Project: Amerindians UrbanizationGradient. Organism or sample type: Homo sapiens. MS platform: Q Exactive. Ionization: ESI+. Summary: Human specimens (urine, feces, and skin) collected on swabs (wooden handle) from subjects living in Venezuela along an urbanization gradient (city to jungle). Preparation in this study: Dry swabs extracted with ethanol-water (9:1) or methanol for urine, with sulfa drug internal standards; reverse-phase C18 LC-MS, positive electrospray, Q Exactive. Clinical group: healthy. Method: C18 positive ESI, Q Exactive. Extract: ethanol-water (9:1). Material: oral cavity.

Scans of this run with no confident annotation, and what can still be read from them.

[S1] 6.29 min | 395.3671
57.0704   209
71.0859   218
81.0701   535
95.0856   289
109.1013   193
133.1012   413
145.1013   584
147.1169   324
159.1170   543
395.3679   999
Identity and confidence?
Ion C29H47+, likely [M+H-2H2O]+ of C29H50O2; structure open.

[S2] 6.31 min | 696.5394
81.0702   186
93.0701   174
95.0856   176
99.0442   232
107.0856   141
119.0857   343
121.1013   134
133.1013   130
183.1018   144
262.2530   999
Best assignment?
Ion C40H74NO8+, likely [M+H]+ of C40H73NO8; structure open.

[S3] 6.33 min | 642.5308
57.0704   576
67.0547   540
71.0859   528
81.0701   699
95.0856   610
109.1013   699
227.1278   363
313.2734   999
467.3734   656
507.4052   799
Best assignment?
Ion formula probably C37H72NO7+.

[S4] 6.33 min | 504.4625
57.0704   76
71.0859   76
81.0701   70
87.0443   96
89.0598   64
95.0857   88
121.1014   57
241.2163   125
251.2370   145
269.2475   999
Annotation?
Tentative formulas, best first: C29H62NO5+ (score 0.82, explains 96%). The first would be C29H58O5 as [M+NH4]+. Fragments with one fitting formula: 95.0857 C7H11+, 87.0443 C4H7O2+, 57.0704 C4H9+.

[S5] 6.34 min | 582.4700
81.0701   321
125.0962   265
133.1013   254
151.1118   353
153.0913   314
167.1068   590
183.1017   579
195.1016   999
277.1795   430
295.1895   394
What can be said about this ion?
Tentative formulas, best first: C34H64NO6+ (score 0.36, explains 100%). Fragments with one fitting formula: 81.0701 C6H9+.

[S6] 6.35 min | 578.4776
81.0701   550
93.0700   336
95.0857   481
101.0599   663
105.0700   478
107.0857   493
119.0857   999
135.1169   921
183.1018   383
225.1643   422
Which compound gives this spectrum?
Ion formula probably C35H64NO5+. This ion alone may not settle the call.

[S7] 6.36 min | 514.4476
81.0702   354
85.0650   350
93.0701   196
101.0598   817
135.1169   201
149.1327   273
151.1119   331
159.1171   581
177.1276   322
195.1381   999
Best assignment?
Tentative formulas, best first: C30H60NO5+ (score 0.87, explains 100%). Fragments with one fitting formula: 159.1171 C12H15+, 101.0598 C5H9O2+, 81.0702 C6H9+.

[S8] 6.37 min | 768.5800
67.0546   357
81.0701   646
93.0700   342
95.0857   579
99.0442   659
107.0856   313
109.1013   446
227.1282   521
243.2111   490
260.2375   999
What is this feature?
Fragments with one fitting formula: 99.0442 C5H7O2+, 95.0857 C7H11+, 81.0701 C6H9+.

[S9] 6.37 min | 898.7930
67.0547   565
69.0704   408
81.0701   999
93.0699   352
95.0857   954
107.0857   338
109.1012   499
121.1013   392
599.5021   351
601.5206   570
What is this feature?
Fragments with one fitting formula: 95.0857 C7H11+, 81.0701 C6H9+, 67.0547 C5H7+.

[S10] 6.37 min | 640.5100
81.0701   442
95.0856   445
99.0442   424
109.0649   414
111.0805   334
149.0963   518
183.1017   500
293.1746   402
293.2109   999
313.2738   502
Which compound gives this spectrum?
Fragments with one fitting formula: 149.0963 C10H13O+, 95.0856 C7H11+, 81.0701 C6H9+.

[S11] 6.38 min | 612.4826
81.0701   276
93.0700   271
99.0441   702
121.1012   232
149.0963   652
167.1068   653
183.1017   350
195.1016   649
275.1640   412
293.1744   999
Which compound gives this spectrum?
Ion formula probably C35H66NO7+.

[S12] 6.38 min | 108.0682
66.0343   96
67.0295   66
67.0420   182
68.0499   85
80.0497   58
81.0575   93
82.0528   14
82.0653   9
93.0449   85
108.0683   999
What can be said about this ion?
Neutral losses: HCN to 81.0575. Fragments with one fitting formula: 93.0449 C5H5N2+, 68.0499 C4H6N+, 66.0343 C4H4N+.

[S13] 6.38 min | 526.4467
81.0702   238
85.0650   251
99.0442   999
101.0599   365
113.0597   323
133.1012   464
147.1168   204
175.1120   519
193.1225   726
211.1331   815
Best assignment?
Tentative formulas, best first: C31H60NO5+ (score 0.90, explains 100%). Fragments with one fitting formula: 101.0599 C5H9O2+, 99.0442 C5H7O2+, 85.0650 C5H9O+.

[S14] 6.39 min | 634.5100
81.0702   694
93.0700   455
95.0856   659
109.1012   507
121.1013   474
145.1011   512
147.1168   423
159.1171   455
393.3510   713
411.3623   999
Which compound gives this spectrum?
Fragments with one fitting formula: 145.1011 C11H13+, 95.0856 C7H11+, 81.0702 C6H9+.

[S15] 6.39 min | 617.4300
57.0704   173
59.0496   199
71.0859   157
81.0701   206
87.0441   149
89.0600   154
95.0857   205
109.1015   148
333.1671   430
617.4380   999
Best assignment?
Fragments with one fitting formula: 95.0857 C7H11+, 81.0701 C6H9+, 59.0496 C3H7O+.

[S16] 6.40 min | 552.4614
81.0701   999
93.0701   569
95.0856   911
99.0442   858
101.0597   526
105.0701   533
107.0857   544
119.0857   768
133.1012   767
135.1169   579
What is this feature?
Tentative formulas, best first: C33H62NO5+ (score 0.88, explains 100%). The first would be C33H58O5 as [M+NH4]+. Fragments with one fitting formula: 99.0442 C5H7O2+, 95.0856 C7H11+, 81.0701 C6H9+.

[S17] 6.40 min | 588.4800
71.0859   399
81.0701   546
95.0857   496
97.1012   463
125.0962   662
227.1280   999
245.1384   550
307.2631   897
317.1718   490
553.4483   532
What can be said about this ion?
Fragments with one fitting formula: 97.1012 C7H13+, 95.0857 C7H11+, 81.0701 C6H9+.

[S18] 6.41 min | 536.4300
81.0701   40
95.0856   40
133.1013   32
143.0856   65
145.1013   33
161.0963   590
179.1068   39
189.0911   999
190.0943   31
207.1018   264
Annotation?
Ion formula probably C32H58NO5+. This ion alone may not settle the call.

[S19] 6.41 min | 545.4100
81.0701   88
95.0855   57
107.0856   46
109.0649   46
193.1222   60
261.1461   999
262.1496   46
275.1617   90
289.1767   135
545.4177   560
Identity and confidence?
Fragments with one fitting formula: 95.0855 C7H11+, 81.0701 C6H9+.

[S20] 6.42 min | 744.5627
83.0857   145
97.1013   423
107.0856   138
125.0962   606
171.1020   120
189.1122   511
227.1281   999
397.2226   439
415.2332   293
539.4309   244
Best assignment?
Ion formula probably C41H78NO10+.

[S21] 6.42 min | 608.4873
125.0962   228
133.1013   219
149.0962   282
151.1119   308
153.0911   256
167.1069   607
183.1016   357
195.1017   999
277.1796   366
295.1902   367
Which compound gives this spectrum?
Tentative formulas, best first: C36H66NO6+ (score 0.80, explains 100%). The first would be C36H62O6 as [M+NH4]+. Fragments with one fitting formula: 151.1119 C10H15O+, 149.0962 C10H13O+.

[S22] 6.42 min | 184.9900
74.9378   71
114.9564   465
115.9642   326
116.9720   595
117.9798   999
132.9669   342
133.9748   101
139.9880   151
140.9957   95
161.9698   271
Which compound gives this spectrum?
Likely inorganic or metal-containing ion.

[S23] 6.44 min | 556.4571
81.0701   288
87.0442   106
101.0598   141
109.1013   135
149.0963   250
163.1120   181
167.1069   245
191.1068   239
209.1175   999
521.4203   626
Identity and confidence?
Ion C32H62NO6+, likely [M+NH4]+ of C32H58O6; structure open.

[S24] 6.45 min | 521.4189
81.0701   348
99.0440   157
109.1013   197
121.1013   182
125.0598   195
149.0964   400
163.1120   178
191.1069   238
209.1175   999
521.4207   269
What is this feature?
Tentative formulas, best first: C32H57O5+ (score 0.87, explains 100%). Fragments with one fitting formula: 149.0964 C10H13O+, 109.1013 C8H13+, 81.0701 C6H9+.

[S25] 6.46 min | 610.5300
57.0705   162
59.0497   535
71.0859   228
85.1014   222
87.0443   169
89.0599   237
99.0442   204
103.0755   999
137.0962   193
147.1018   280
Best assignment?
Tentative formulas, best first: C39H68N3O2+ (score 0.11, explains 90%); C37H73NO3P+ (score 0.09, explains 97%). Fragments with one fitting formula: 147.1018 C7H15O3+, 103.0755 C5H11O2+, 59.0497 C3H7O+.

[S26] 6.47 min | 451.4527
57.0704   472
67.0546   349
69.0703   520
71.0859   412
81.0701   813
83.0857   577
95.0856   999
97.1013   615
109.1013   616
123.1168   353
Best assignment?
Tentative formulas, best first: C30H59O2+ (score 0.87, explains 93%). Fragments with one fitting formula: 109.1013 C8H13+, 95.0856 C7H11+, 81.0701 C6H9+.

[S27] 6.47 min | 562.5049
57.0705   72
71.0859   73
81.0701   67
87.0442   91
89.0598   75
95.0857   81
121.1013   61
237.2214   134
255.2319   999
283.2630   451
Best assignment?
Ion formula probably C32H68NO6+.

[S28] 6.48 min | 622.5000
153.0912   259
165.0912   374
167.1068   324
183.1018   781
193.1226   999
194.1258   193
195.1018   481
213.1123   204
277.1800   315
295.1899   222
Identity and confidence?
Not annotated.

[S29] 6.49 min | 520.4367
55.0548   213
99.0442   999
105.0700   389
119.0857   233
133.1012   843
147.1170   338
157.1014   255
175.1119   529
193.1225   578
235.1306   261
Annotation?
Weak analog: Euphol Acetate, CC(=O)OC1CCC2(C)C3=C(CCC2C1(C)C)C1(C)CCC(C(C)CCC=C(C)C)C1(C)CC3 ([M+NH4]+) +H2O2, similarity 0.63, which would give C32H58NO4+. Tentative formulas, best first: C32H58NO4+ (score 0.79, explains 92%). Fragments with one fitting formula: 157.1014 C12H13+, 105.0700 C8H9+, 99.0442 C5H7O2+.

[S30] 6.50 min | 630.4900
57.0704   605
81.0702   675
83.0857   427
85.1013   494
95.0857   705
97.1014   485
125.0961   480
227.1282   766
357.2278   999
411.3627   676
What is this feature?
Fragments with one fitting formula: 95.0857 C7H11+, 81.0702 C6H9+, 57.0704 C4H9+.

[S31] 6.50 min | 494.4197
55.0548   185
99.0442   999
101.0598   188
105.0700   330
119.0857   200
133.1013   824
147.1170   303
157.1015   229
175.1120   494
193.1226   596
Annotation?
Ion C30H56NO4+, likely [M+NH4]+ of C30H52O4; structure open.

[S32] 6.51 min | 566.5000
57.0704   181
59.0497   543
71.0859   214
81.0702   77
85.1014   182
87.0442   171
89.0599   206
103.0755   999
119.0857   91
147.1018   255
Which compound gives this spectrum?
Ion formula probably C31H68NO7+.
Ranked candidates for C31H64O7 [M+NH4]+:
- CCCCCCCCCCCCCCCCCCOCCOCCOCCOCCOCCOCCOC (28%)
- something else (72%)

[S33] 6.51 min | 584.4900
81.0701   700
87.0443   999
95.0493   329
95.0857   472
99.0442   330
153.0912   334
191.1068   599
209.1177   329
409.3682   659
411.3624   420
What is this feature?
Ion formula probably C34H66NO6+.

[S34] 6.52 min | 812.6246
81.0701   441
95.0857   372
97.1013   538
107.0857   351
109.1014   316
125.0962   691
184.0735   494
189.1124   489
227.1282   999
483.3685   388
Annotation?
Fragments with one fitting formula: 97.1013 C7H13+, 95.0857 C7H11+, 81.0701 C6H9+.
